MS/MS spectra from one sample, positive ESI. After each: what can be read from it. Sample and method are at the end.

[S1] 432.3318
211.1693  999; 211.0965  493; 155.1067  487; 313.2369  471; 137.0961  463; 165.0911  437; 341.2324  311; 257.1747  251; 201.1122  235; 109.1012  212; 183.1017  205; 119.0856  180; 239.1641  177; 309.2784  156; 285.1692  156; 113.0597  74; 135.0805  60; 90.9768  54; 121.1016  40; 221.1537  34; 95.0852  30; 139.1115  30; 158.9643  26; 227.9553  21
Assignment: Tentative composition C23H46NO6+. Estimated probability 0.57. RT 6.8 min.
Peak assignments: m/z 109.1012 C8H13+ | m/z 113.0597 C6H9O2+ | m/z 119.0856 C9H11+ | m/z 135.0805 C9H11O+ | m/z 137.0961 C9H13O+ | m/z 155.1067 C9H15O2+ | m/z 165.0911 C10H13O2+ | m/z 183.1017 C10H15O3+ | m/z 201.1122 C10H17O4+ | m/z 211.0965 C11H15O4+ | m/z 211.1693 C13H23O2+ | m/z 257.1747 C14H25O4+ | m/z 309.2784 C20H37O2+ | m/z 313.2369 C18H33O4+

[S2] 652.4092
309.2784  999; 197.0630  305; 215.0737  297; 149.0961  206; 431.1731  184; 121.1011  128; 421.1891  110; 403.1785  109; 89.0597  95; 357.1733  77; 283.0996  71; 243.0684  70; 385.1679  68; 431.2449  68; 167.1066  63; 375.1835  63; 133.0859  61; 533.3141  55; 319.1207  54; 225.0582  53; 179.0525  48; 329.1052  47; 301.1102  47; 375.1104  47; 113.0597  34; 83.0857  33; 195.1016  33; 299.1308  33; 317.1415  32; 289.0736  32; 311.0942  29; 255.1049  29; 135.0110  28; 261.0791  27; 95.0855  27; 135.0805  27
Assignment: Low-mass fragments fit 149.0961 C10H13O+, 133.0859 C6H13O3+, 121.1011 C9H13+, 89.0597 C4H9O2+. RT 6.8 min.

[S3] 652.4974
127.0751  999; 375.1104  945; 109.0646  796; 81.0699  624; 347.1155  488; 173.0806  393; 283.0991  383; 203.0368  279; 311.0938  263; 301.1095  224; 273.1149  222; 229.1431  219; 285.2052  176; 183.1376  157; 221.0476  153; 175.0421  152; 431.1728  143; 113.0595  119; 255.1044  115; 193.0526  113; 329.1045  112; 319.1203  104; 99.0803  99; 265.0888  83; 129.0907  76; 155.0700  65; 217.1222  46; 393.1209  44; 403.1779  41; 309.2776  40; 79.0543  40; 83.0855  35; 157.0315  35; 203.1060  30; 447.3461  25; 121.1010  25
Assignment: Low-mass fragments fit 109.0646 C7H9O+, 99.0803 C6H11O+, 81.0699 C6H9+. RT 6.8 min.

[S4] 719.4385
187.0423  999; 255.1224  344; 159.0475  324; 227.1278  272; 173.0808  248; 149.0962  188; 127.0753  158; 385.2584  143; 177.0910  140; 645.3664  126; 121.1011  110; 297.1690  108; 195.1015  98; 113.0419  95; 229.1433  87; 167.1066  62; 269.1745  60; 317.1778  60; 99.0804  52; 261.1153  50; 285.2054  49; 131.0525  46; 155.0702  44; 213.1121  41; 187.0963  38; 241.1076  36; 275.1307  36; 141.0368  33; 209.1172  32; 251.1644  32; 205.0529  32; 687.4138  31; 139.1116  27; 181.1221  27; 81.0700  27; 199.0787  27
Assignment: Low-mass fragments fit 149.0962 C10H13O+, 127.0753 C7H11O2+, 121.1011 C9H13+, 99.0804 C6H11O+. RT 6.8 min.

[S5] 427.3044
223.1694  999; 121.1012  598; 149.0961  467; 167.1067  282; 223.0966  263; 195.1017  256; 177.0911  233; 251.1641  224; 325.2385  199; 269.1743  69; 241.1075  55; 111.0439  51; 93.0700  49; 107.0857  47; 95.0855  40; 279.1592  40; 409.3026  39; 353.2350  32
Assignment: Tentative composition C24H43O6+. Estimated probability 0.66. RT 6.8 min.
Peak assignments: m/z 93.0700 C7H9+ | m/z 107.0857 C8H11+ | m/z 111.0439 C6H7O2+ | m/z 121.1012 C9H13+ | m/z 149.0961 C10H13O+ | m/z 167.1067 C10H15O2+ | m/z 177.0911 C11H13O2+ | m/z 195.1017 C11H15O3+ | m/z 223.0966 C12H15O4+ | m/z 223.1694 C14H23O2+ | m/z 241.1075 C12H17O5+ | m/z 251.1641 C15H23O3+ | m/z 269.1743 C15H25O4+ | m/z 325.2385 C19H33O4+
Structure candidates for C24H42O6 [M+H]+, most likely first: tributyl 1,1,3-trimethylhex-5-ene-1,3,5-tricarboxylate, C=C(CC(C)(CC(C)(C)C(=O)OCCCC)C(=O)OCCCC)C(=O)OCCCC, p=0.21 | other, p=0.79

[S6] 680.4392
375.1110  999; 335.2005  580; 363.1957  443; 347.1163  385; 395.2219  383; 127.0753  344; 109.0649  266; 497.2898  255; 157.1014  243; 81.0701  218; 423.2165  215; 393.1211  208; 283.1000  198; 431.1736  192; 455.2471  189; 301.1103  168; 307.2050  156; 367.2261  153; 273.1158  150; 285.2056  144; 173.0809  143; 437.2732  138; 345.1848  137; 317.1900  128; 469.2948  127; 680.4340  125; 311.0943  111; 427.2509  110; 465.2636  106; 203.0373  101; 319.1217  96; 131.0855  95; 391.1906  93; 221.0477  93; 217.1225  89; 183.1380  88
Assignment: Low-mass fragments fit 157.1014 C12H13+, 131.0855 C10H11+, 127.0753 C7H11O2+, 109.0649 C7H9O+, 81.0701 C6H9+. RT 6.8 min.

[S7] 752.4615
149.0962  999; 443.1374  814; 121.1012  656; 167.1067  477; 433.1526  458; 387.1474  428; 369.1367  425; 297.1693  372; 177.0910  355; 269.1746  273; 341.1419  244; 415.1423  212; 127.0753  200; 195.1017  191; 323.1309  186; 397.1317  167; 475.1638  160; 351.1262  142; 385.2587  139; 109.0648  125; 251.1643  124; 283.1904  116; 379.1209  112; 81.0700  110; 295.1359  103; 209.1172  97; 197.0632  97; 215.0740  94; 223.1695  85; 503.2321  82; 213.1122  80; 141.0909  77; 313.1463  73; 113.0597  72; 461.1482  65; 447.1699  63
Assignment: Low-mass fragments fit 149.0962 C10H13O+, 141.0909 C8H13O2+, 127.0753 C7H11O2+, 121.1012 C9H13+, 113.0597 C6H9O2+, 109.0648 C7H9O+, 81.0700 C6H9+. RT 6.9 min.

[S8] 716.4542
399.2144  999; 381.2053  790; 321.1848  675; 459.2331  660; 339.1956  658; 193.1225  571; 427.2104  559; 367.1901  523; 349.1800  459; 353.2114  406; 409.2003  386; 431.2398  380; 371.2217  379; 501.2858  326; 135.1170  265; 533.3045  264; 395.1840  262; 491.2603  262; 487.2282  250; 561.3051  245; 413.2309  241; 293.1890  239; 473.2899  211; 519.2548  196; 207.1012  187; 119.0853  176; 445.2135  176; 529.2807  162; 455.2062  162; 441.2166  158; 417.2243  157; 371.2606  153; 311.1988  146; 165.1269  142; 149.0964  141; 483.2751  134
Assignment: Low-mass fragments fit 149.0964 C10H13O+, 135.1170 C10H15+, 119.0853 C9H11+. RT 6.9 min.

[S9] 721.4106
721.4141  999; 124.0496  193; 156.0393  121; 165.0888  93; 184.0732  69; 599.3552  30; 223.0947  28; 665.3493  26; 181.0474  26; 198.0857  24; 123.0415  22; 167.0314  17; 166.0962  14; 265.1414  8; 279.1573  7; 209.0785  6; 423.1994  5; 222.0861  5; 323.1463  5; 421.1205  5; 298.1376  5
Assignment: Formula candidates: C37H62NaO12+ 0.16. Precursor loses C4H8 to 665.3493. RT 6.9 min.

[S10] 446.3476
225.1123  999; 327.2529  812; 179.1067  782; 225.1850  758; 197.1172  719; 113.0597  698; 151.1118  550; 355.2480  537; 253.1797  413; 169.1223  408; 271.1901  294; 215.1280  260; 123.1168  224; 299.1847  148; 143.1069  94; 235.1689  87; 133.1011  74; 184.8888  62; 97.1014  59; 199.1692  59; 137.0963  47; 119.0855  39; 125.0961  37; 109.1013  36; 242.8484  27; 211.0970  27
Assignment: Tentative composition C24H48NO6+. Estimated probability 0.86. RT 6.9 min.
Peak assignments: m/z 97.1014 C7H13+ | m/z 113.0597 C6H9O2+ | m/z 123.1168 C9H15+ | m/z 133.1011 C10H13+ | m/z 137.0963 C9H13O+ | m/z 143.1069 C8H15O2+ | m/z 151.1118 C10H15O+ | m/z 169.1223 C10H17O2+ | m/z 179.1067 C11H15O2+ | m/z 197.1172 C11H17O3+ | m/z 199.1692 C12H23O2+ | m/z 215.1280 C11H19O4+ | m/z 225.1123 C12H17O4+ | m/z 225.1850 C14H25O2+ | m/z 235.1689 C15H23O2+ | m/z 271.1901 C15H27O4+ | m/z 327.2529 C19H35O4+
Structure candidates for C24H44O6 [M+NH4]+, most likely first: Sorbitan monooleate, CCCCCCCCC=CCCCCCCCC(=O)OCC(O)C1OCC(O)C1O, p=0.17 | Stearolac, CCCCCCCCCCCCCCCCCC(=O)OC(C)C(=O)OC(C)C(=O)O, p=0.08 | 9,10-di(propanoyloxy)octadecanoic acid, CCCCCCCCC(OC(=O)CC)C(CCCCCCCC(=O)O)OC(=O)CC, p=0.04 | 2-[9-(2-butyloctoxy)-9-oxononyl]propanedioic acid, CCCCCCC(CCCC)COC(=O)CCCCCCCCC(C(=O)O)C(=O)O, p=0.04 | other, p=0.67

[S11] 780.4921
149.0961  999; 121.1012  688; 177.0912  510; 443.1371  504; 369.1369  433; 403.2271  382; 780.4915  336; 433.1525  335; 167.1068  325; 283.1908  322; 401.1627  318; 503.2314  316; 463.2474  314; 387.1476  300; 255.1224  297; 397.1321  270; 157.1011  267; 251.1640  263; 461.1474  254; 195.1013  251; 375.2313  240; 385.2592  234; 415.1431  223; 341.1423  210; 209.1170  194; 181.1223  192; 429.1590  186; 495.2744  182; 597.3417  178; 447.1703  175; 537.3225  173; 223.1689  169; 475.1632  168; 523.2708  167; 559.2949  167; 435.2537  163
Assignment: Low-mass fragments fit 157.1011 C12H13+, 149.0961 C10H13O+, 121.1012 C9H13+. RT 6.9 min.

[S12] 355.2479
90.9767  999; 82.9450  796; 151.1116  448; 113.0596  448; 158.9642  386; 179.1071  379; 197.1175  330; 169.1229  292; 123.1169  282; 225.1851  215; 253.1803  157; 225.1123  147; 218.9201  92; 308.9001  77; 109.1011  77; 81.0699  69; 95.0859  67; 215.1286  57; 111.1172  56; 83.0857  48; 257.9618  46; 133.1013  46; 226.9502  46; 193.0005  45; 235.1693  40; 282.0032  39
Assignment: Tentative composition C20H35O5+. Estimated probability 0.59. RT 7.0 min.
Peak assignments: m/z 81.0699 C6H9+ | m/z 83.0857 C6H11+ | m/z 95.0859 C7H11+ | m/z 109.1011 C8H13+ | m/z 111.1172 C8H15+ | m/z 113.0596 C6H9O2+ | m/z 123.1169 C9H15+ | m/z 133.1013 C10H13+ | m/z 151.1116 C10H15O+ | m/z 169.1229 C10H17O2+ | m/z 179.1071 C11H15O2+ | m/z 197.1175 C11H17O3+ | m/z 215.1286 C11H19O4+ | m/z 225.1123 C12H17O4+ | m/z 225.1851 C14H25O2+ | m/z 253.1803 C15H25O3+
Structure candidates for C20H34O5 [M+H]+, most likely first: CCCCCCCCC(=O)OC(CO)C1CC(=CCC(C)C)C(=O)O1, p=0.07 | CC(C)CC=C1CC(CO)(COC(=O)CC(C(C)C)C(C)C)OC1=O, p=0.04 | other, p=0.89

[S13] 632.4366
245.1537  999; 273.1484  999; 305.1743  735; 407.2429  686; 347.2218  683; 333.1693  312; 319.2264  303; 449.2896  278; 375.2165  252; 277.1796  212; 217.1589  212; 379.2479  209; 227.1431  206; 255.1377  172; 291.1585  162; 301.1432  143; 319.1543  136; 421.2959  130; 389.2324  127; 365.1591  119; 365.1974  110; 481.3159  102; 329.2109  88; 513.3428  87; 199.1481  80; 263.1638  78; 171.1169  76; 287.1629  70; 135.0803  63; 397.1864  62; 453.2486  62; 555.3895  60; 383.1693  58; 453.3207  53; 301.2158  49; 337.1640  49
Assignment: Low-mass fragments fit 171.1169 C13H15+, 135.0803 C9H11O+. RT 7.0 min.

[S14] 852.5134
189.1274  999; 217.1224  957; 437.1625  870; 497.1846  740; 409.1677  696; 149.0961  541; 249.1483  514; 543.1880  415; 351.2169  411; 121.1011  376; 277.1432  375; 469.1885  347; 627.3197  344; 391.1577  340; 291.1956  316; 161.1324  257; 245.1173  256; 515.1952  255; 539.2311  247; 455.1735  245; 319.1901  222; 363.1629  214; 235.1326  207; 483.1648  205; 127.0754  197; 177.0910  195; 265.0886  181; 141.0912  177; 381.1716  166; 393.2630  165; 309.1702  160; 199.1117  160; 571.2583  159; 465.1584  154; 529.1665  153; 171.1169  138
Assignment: Low-mass fragments fit 171.1169 C13H15+, 161.1324 C12H17+, 149.0961 C10H13O+, 141.0912 C8H13O2+, 127.0754 C7H11O2+, 121.1011 C9H13+. RT 7.0 min.

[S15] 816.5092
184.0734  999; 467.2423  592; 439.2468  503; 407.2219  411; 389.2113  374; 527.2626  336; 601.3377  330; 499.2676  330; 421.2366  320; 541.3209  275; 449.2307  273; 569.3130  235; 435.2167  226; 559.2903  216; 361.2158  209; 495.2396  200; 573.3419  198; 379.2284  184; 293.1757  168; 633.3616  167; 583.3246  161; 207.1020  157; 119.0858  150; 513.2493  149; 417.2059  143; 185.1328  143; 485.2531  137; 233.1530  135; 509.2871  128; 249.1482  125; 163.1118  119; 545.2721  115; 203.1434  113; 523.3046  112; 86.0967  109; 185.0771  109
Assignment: Low-mass fragments fit 163.1118 C11H15O+, 119.0858 C9H11+, 86.0967 C5H12N+. RT 7.1 min.

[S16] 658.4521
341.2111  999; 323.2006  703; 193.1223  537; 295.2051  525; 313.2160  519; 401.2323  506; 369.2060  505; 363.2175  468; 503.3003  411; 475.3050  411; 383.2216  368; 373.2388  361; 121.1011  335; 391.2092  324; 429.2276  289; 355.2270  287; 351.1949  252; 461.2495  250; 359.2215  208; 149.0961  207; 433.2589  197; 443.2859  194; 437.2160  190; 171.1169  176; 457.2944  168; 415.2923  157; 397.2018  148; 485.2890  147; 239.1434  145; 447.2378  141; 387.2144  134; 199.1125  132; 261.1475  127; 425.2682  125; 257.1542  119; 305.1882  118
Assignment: Low-mass fragments fit 171.1169 C13H15+, 149.0961 C10H13O+, 121.1011 C9H13+. RT 7.1 min.

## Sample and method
Organism or sample type: Homo sapiens
Acquired on: Q Exactive
Material: tooth powder
Extract: methanol-water (1:1)
Method: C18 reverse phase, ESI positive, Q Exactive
Clinical group: no disease reported
Data set: phase2 1000 teeth
